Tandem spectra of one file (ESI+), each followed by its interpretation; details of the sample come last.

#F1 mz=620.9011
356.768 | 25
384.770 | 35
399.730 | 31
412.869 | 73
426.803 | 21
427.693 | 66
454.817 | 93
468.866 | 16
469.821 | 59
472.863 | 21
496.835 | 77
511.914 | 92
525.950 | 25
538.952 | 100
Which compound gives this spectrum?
Reads as inorganic or metal-containing ion. (p = 0.65). Elutes at 55.3 min.

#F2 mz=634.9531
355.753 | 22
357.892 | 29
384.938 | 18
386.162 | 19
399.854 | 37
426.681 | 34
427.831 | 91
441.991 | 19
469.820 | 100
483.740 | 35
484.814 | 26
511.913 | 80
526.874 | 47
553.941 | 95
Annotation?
Reads as inorganic or metal-containing ion. (p = 0.65). Elutes at 55.3 min.

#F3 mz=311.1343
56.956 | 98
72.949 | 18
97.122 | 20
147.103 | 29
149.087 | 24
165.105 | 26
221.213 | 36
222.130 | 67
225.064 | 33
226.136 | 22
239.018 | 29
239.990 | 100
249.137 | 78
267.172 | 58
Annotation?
Reads as siloxane background ion. This scan alone may not settle the call. (p = 0.93). Elutes at 55.3 min.

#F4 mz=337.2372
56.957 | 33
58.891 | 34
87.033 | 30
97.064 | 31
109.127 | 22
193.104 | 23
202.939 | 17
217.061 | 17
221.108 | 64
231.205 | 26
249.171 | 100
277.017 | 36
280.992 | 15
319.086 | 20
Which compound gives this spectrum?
Tentative composition C20H33O4+. Much of the strong signal is not assigned to this ion. Elutes at 55.3 min.

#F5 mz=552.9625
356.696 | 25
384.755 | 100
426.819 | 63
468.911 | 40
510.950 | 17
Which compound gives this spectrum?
Reads as inorganic or metal-containing ion. (p = 0.80). Elutes at 55.3 min.

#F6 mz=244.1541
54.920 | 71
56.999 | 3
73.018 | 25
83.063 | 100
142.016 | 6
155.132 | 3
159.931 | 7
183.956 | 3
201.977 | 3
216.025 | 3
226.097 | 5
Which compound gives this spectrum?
Composition C12H22NO4+; not identified further. This scan alone may not settle the call. Much of the strong signal is not assigned to this ion. Elutes at 55.3 min.

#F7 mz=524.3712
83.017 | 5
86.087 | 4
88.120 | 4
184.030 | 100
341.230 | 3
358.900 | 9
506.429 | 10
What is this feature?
Tentative composition C26H55NO7P+. Elutes at 55.3 min.

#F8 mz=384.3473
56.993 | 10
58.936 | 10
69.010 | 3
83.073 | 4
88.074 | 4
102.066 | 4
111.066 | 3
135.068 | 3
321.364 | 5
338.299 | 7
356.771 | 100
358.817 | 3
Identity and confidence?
Tentative composition C23H46NO3+. Much of the strong signal is not assigned to this ion. Elutes at 55.3 min.

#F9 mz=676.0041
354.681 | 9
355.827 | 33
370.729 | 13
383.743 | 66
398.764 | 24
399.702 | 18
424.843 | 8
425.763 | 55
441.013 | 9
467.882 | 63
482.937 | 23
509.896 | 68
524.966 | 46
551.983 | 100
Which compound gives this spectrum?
Reads as inorganic or metal-containing ion. (p = 0.65). Elutes at 55.3 min.

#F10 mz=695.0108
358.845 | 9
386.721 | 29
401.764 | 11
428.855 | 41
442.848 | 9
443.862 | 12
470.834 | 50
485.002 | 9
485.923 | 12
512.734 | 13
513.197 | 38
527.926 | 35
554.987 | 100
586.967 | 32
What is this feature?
Reads as inorganic or metal-containing ion. (p = 0.65). Elutes at 55.3 min.

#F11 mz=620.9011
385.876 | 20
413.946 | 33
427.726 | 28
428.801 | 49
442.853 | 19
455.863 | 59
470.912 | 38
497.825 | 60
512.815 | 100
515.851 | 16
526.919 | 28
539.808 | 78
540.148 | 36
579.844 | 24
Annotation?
Reads as inorganic or metal-containing ion. (p = 0.65). Elutes at 55.3 min.

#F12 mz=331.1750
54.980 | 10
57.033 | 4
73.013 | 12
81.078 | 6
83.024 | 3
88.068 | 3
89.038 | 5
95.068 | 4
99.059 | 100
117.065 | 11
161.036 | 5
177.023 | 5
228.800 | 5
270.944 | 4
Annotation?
Unknown. Elutes at 55.3 min.

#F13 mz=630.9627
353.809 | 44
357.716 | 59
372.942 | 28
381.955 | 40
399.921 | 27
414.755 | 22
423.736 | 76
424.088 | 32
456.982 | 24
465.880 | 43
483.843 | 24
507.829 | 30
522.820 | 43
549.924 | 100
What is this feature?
Reads as inorganic or metal-containing ion. (p = 0.65). Elutes at 55.3 min.

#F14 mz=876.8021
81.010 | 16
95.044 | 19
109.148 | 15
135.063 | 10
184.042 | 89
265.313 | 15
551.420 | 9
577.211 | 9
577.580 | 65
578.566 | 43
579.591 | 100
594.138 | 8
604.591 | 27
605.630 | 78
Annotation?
Tentative composition C55H106NO6+. Elutes at 55.3 min.

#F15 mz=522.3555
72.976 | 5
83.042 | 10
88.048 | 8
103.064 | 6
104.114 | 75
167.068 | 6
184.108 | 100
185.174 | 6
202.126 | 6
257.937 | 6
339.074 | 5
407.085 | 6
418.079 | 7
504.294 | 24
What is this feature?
Tentative composition C26H53NO7P+. This scan alone may not settle the call. Elutes at 55.3 min.

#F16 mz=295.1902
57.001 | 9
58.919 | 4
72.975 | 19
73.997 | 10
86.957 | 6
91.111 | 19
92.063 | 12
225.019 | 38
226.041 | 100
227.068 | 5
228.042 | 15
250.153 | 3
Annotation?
Reads as siloxane background ion. This scan alone may not settle the call. (p = 0.93). Elutes at 55.3 min.

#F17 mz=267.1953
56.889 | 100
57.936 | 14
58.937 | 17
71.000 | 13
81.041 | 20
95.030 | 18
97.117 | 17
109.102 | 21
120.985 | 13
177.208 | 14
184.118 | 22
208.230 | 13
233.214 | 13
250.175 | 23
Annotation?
Tentative composition C16H27O3+. Much of the strong signal is not assigned to this ion. Elutes at 55.3 min.

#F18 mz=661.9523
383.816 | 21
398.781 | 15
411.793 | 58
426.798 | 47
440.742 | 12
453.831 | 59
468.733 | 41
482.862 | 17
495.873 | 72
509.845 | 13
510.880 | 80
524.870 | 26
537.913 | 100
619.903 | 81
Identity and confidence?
Reads as inorganic or metal-containing ion. (p = 0.65). Elutes at 55.3 min.

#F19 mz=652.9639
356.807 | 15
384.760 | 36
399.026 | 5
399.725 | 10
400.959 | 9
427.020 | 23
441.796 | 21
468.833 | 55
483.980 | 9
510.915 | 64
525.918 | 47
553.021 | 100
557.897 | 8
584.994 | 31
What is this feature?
Reads as inorganic or metal-containing ion. (p = 0.65). Elutes at 55.3 min.

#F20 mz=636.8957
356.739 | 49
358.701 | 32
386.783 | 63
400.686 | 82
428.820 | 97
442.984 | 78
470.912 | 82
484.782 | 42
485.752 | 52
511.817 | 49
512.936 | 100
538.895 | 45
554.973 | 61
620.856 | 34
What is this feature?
Reads as inorganic or metal-containing ion. (p = 0.65). Elutes at 55.3 min.

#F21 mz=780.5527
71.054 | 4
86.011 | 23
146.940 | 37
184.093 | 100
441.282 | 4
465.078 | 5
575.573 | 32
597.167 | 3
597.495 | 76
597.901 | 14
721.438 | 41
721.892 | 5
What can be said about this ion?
Tentative composition C44H79NO8P+. Elutes at 55.3 min.

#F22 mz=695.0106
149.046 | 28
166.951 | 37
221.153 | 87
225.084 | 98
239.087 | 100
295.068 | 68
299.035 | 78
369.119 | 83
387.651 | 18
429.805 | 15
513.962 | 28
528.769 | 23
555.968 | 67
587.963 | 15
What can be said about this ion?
Reads as inorganic or metal-containing ion. This scan alone may not settle the call. (p = 0.77). Elutes at 55.3 min.

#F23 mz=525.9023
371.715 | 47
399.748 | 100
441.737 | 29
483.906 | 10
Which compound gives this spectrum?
Reads as inorganic or metal-containing ion. (p = 0.65). Elutes at 55.3 min.

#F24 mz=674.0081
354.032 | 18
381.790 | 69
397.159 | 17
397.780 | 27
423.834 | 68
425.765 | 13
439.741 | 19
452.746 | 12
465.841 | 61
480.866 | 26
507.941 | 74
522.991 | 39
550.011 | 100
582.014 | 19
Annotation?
Reads as inorganic or metal-containing ion. (p = 0.65). Elutes at 55.4 min.

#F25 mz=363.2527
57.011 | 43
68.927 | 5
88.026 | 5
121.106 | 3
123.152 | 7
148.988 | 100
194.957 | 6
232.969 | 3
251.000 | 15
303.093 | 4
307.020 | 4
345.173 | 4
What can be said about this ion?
Tentative composition C22H35O4+. Much of the strong signal is not assigned to this ion. Elutes at 55.4 min.

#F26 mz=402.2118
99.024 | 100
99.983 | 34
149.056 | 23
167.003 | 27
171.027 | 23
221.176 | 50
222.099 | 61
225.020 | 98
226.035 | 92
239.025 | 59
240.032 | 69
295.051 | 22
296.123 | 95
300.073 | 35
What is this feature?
Reads as siloxane background ion. This scan alone may not settle the call. (p = 0.93). Elutes at 55.4 min.

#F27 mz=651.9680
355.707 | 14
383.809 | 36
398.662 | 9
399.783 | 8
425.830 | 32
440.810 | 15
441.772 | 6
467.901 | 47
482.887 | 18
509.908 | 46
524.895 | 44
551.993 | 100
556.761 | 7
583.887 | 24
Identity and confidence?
Reads as inorganic or metal-containing ion. (p = 0.65). Elutes at 55.4 min.

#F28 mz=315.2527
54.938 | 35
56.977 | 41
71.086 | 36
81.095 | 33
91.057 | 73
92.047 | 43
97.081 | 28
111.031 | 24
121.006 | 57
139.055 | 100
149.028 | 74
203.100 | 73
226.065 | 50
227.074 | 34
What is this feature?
Tentative composition C18H35O4+. This scan alone may not settle the call. Much of the strong signal is not assigned to this ion. Elutes at 55.4 min.

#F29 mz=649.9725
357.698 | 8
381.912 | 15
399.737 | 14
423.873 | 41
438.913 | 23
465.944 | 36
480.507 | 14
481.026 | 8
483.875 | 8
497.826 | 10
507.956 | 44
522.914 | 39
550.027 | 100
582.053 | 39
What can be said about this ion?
Reads as inorganic or metal-containing ion. (p = 0.65). Elutes at 55.4 min.

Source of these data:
Source: Homo sapiens
Acquired on: Orbitrap Eclipse
Study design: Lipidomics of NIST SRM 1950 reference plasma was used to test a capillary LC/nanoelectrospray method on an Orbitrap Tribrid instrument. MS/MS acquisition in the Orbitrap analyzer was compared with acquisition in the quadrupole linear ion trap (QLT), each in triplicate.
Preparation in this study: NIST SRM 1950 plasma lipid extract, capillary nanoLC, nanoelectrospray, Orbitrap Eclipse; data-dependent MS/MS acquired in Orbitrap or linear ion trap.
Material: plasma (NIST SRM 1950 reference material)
Method: MS/MS in quadrupole linear ion trap
Title: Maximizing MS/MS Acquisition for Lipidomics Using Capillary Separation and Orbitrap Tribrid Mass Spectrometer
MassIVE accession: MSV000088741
